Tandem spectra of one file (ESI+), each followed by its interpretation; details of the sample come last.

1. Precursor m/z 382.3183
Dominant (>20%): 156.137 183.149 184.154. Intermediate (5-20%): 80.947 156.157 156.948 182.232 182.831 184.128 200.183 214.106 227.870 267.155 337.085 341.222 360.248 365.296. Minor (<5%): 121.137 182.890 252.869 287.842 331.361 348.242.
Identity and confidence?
Best ion formula, uncertain: C20H40N5O2+. Another ion of the same compound would help confirm this. RT 203 s.
Peak formulas, by exact mass: 183.149 = C10H19N2O+

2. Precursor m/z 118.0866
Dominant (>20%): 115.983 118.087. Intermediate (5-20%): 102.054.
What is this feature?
Best ion formula, uncertain: C5H12NO2+. This scan alone may not settle the call. RT 124 s.

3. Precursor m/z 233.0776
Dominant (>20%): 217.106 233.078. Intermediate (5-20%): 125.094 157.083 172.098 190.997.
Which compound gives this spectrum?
Best ion formula, uncertain: C11H14NaO4+. Another ion of the same compound would help confirm this. RT 161 s.

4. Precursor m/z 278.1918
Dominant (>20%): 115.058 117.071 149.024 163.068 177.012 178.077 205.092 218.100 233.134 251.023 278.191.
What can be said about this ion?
Ion formula C20H24N+; adduct and structure open. This scan alone may not settle the call. Much of the strong signal is not assigned to this ion. RT 146 s.

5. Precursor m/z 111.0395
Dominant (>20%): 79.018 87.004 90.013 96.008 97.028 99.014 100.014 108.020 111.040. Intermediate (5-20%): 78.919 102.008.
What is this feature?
No confident formula. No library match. RT 190 s.

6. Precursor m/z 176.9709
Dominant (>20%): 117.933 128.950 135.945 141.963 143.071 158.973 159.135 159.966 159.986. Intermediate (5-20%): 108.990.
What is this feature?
Best ion formula, uncertain: CH7O6P2+. Much of the strong signal is not assigned to this ion. RT 47 s.

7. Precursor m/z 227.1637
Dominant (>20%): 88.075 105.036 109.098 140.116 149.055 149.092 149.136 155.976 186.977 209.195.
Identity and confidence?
Best ion formula, uncertain: C13H23O3+. This scan alone may not settle the call. Much of the strong signal is not assigned to this ion. RT 102 s.

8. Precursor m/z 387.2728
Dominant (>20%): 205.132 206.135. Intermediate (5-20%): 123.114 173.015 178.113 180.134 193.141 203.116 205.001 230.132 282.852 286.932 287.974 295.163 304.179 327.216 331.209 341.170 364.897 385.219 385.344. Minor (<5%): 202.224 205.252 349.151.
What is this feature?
Ion formula C20H36N4NaO2+; adduct and structure open. This scan alone may not settle the call. Much of the strong signal is not assigned to this ion. RT 202 s.

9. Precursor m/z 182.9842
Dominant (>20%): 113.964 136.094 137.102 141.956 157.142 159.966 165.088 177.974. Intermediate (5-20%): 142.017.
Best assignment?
Reads as inorganic or metal-containing ion. This scan alone may not settle the call. RT 167 s.

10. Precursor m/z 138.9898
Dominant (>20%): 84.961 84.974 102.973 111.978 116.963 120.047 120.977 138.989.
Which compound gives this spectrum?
Reads as inorganic or metal-containing ion. RT 76 s.

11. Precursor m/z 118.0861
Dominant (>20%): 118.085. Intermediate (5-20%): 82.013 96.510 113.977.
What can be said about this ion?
Best ion formula, uncertain: C5H12NO2+. This scan alone may not settle the call. RT 165 s.

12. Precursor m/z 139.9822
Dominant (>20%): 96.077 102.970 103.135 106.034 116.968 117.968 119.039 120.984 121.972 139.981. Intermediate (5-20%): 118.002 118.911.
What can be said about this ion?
Reads as inorganic or metal-containing ion. This scan alone may not settle the call. RT 123 s.

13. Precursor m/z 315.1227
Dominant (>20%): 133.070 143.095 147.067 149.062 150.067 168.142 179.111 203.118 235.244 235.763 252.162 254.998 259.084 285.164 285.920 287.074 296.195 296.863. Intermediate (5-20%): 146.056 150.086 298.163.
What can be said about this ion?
Best ion formula, uncertain: C18H19O5+. This scan alone may not settle the call. Much of the strong signal is not assigned to this ion. RT 180 s.

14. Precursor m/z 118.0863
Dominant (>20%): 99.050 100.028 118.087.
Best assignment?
Best ion formula, uncertain: C5H12NO2+. Possibly formed in the source. RT 55 s.

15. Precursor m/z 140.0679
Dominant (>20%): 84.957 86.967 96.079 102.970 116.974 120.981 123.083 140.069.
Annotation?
Best ion formula, uncertain: C5H11NNaO2+. Another ion of the same compound would help confirm this. Much of the strong signal is not assigned to this ion. RT 172 s.

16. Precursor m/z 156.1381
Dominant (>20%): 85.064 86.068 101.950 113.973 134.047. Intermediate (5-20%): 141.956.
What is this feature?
Best ion formula, uncertain: C9H18NO+. Much of the strong signal is not assigned to this ion. RT 204 s.

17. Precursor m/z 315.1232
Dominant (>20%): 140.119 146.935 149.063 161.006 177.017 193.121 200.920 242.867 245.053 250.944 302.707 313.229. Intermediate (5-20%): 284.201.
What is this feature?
Best ion formula, uncertain: C18H19O5+. This scan alone may not settle the call. Much of the strong signal is not assigned to this ion. RT 107 s.

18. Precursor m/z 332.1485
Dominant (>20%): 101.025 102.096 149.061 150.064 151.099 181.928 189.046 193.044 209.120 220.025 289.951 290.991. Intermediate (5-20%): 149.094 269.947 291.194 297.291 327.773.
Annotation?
Best ion formula, uncertain: C18H22NO5+. RT 158 s.

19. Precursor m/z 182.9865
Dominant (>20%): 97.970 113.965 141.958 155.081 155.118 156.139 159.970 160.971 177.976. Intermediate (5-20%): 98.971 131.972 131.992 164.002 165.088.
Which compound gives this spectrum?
Reads as inorganic or metal-containing ion. RT 57 s.

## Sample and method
Source given for the study: Homo sapiens
Mass spectrometer: maXis
Preparation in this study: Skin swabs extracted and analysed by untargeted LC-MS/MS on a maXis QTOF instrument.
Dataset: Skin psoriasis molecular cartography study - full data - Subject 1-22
Tags: Skin, Psoriasis
